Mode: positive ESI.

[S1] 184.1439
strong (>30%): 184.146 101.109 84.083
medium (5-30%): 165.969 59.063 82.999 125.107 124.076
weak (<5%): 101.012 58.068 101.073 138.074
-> Ion formula probably C9H18N3O+. This spectrum alone may not be enough to confirm it. Elutes at 15.3 min.

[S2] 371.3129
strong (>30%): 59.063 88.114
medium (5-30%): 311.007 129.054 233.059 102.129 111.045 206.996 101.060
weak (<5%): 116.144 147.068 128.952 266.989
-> Ion formula probably C22H43O4+. This spectrum alone may not be enough to confirm it. Elutes at 15.8 min.

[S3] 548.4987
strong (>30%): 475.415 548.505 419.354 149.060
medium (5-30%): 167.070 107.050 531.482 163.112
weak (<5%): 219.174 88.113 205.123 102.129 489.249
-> Fragment formulas: 475.415 C31H55O3+, 419.354 C27H47O3+, 149.060 C9H9O2+. Likely Irganox 1076, CCCCCCCCCCCCCCCCCCOC(=O)CCc1cc(C(C)(C)C)c(O)c(C(C)(C)C)c1 or a close isomer (C35H62O3, [M+NH4]+). Class: Fatty Acyls. Elutes at 16.4 min.
Ranked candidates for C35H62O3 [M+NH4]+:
- 0.39 Irganox 1076, CCCCCCCCCCCCCCCCCCOC(=O)CCc1cc(C(C)(C)C)c(O)c(C(C)(C)C)c1
- 0.03 octadecyl 3-(2,3-ditert-butyl-4-hydroxyphenyl)propanoate, CCCCCCCCCCCCCCCCCCOC(=O)CCc1ccc(O)c(C(C)(C)C)c1C(C)(C)C
- 0.58 not listed

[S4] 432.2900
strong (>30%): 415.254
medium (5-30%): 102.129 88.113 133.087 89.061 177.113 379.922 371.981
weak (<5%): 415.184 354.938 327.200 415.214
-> Low-mass fragments fit 102.129 C6H16N+, 89.061 C4H9O2+, 88.113 C5H14N+. Elutes at 16.6 min.

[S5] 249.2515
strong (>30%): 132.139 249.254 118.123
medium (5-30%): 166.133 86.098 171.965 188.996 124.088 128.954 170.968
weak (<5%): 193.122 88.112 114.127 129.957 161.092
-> No confident match or formula. Elutes at 16.7 min.

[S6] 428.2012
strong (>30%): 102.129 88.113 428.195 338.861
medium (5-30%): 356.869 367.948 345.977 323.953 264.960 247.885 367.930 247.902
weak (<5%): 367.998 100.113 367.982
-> Low-mass fragments fit 102.129 C6H16N+, 88.113 C5H14N+. Elutes at 17.1 min.

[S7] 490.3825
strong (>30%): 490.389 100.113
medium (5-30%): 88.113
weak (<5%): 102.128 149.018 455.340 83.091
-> Low-mass fragments fit 102.128 C6H16N+, 100.113 C6H14N+, 88.113 C5H14N+. Elutes at 17.3 min.

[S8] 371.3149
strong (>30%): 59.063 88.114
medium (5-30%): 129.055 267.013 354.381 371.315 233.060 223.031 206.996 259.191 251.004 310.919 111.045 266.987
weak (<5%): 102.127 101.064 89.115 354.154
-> Ion formula probably C22H43O4+. This spectrum alone may not be enough to confirm it. Elutes at 17.5 min.

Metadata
Run type: standard
Method: positive mode
Material: lipid standards
Study: Metabolomics Workbench ST000674 - GNPS - Bmal1-ethanol based diet and liver injury
